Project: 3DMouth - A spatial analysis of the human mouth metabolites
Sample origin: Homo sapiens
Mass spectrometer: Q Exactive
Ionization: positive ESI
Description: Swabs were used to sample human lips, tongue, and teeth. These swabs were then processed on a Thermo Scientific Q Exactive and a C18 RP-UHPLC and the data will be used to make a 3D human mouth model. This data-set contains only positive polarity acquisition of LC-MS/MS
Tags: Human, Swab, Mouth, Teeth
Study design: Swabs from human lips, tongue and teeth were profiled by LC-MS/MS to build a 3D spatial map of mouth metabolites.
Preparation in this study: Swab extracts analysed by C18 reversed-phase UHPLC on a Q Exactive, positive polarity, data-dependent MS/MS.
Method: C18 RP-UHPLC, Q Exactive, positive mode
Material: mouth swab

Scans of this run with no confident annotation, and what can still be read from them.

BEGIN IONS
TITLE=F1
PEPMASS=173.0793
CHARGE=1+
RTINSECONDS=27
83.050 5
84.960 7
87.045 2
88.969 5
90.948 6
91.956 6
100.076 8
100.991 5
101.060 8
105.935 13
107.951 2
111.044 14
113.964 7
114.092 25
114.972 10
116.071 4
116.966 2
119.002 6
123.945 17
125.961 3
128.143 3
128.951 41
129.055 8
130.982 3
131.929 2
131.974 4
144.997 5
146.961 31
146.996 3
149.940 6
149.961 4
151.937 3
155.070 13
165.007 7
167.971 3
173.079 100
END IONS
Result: Fragments with one fitting formula: 116.071 C5H10NO2+, 87.045 C4H7O2+.

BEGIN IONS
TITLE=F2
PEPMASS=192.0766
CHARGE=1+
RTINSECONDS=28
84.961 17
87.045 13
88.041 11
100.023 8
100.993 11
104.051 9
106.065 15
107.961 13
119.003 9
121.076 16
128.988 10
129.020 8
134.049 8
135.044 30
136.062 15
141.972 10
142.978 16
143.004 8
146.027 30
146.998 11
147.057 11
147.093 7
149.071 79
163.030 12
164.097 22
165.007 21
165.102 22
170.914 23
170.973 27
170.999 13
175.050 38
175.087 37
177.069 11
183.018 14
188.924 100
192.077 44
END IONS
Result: Likely formula C9H9N3O2 ([M+H]+, ion C9H10N3O2+). Some main peaks are unassigned, so the spectrum may be mixed.

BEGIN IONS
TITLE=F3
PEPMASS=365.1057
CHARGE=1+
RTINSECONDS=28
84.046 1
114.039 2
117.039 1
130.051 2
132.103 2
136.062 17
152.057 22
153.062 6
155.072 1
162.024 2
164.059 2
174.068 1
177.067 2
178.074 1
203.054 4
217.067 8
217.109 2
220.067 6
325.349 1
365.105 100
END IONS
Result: Ion formula C12H22NaO11+; adduct and structure open. A better scan would help confirm this.

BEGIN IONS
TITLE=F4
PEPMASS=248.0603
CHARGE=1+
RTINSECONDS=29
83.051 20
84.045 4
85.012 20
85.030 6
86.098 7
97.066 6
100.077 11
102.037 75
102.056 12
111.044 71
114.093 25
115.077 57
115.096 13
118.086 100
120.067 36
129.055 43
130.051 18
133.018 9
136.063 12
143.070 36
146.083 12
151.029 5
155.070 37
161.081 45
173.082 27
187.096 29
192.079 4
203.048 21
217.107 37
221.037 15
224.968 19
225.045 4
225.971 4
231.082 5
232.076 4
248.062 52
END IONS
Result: Ranked ion formulas (unconfirmed): C9H14NO5S+ (80% of fragment height). Fragments with one fitting formula: 118.086 C5H12NO2+, 102.056 C4H8NO2+, 86.098 C5H12N+, 85.030 C4H5O2+.

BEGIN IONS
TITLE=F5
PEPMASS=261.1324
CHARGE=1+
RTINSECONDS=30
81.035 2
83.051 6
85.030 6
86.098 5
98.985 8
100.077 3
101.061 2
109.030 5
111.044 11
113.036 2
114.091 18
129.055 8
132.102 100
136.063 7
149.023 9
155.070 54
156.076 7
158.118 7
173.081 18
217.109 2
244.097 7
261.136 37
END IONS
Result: Fragments with one fitting formula: 86.098 C5H12N+, 85.030 C4H5O2+.

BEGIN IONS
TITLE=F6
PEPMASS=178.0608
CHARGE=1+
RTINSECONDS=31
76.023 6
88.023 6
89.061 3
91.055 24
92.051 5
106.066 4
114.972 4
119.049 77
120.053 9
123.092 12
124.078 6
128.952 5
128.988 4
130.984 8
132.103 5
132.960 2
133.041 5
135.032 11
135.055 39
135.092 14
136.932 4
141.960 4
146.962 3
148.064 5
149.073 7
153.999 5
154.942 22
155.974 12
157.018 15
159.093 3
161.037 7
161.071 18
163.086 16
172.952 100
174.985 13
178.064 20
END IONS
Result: Ion formula C8H8N3O2+; adduct and structure open.

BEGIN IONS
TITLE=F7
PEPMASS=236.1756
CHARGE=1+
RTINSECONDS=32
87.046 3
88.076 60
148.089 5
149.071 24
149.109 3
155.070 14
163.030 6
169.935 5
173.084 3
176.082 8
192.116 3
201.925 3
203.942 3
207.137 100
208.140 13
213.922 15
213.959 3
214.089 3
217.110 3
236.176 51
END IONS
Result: Ranked ion formulas (unconfirmed): C13H22N3O+ (47% of fragment height). Fragments with one fitting formula: 88.076 C4H10NO+.

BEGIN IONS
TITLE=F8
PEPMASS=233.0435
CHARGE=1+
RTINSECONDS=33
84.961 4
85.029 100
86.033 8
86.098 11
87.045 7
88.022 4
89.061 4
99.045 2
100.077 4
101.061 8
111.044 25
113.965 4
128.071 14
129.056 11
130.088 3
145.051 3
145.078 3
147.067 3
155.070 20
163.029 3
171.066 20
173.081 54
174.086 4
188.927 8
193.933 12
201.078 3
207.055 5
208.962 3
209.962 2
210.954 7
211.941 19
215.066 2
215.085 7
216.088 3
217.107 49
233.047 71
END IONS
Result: Likely inorganic or metal-containing ion. A better scan would help confirm this.

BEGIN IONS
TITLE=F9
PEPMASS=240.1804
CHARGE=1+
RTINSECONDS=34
87.045 3
89.060 53 C4H9O2+
90.064 4
103.040 4
107.071 3
114.129 5
125.109 2
126.092 2
133.086 35
134.091 2
135.092 3
149.071 18
151.098 2
155.976 6
177.115 7 C8H17O4+ loss of C2H9NO
178.061 25
194.947 2
195.088 15
195.123 100 C8H19O5+ loss of C2H7N
196.129 11
END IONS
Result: Likely formula C10H22O5 ([M+NH4]+, ion C10H26NO5+).
Chance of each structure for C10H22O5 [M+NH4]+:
3,6,9,12-Tetraoxatetradecan-1-ol, CCOCCOCCOCCOCCO (0.38)
something else (0.62)

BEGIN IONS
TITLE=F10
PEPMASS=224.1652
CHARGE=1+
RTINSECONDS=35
87.045 8 C4H7O2+
89.061 7
93.071 4 C7H9+
103.040 8
103.076 7 C5H11O2+
114.093 8 C6H12NO+
121.078 2
126.091 97 C7H12NO+ loss of C6H10O
127.096 9
132.961 2
133.088 5
139.077 2
149.073 17
155.974 18
156.984 5
165.056 4
171.924 2
174.996 2
177.956 9
181.100 13
191.095 2
192.077 15
200.972 15
209.107 5
224.164 100 precursor
END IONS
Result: Tentative composition C13H22NO2+.
Chance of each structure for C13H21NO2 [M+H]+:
O=C1CCCCC1CN1CC2CCC(C1)O2 (0.14)
something else (0.86)

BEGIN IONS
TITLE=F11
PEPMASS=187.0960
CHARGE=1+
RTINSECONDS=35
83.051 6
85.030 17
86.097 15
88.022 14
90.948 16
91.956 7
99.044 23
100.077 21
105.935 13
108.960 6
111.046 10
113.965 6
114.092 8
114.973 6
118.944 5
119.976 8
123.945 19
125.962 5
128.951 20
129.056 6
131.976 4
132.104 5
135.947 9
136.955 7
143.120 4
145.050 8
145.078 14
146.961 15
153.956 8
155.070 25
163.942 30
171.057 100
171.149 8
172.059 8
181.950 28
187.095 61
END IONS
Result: Likely inorganic or metal-containing ion. A better scan would help confirm this.

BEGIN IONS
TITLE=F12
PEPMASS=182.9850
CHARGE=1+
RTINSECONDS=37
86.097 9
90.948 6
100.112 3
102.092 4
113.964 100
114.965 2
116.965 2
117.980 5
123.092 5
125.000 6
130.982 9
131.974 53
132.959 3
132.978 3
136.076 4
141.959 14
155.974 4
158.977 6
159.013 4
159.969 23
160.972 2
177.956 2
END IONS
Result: Likely inorganic or metal-containing ion.

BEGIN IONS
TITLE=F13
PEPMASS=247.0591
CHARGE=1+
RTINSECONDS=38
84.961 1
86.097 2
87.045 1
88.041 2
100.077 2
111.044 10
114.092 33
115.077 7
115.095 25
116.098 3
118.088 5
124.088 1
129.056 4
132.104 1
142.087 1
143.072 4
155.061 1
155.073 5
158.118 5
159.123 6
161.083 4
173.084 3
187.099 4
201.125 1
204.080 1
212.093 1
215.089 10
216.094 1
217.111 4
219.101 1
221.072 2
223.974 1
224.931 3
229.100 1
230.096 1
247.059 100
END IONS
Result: Tentative composition C9H12KN4O2+. This ion alone may not settle the call.

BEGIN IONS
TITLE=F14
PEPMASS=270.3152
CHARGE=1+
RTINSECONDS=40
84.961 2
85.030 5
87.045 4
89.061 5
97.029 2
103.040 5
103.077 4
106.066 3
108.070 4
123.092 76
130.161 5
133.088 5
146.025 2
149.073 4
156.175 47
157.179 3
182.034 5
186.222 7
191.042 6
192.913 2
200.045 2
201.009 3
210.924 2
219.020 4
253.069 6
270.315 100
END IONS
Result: Tentative composition C18H40N+.

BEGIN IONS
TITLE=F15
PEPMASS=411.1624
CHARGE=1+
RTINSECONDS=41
146.023 1
178.038 2
216.050 2
231.087 2
301.142 2 C16H22NaO4+
411.162 100 precursor
END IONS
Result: [M+Na]+ of C18H28O9; best candidate, uncertain: 1,4,7,14,17-pentaoxacyclotricosane-8,13,18,23-tetrone, O=C1CCCCC(=O)OCCOC(=O)CCCCC(=O)OCCOCCO1. This ion alone may not settle the call.

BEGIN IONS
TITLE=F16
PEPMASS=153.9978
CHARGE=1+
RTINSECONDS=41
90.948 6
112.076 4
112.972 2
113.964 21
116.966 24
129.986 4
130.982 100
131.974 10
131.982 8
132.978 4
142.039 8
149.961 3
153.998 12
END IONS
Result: Likely inorganic or metal-containing ion.
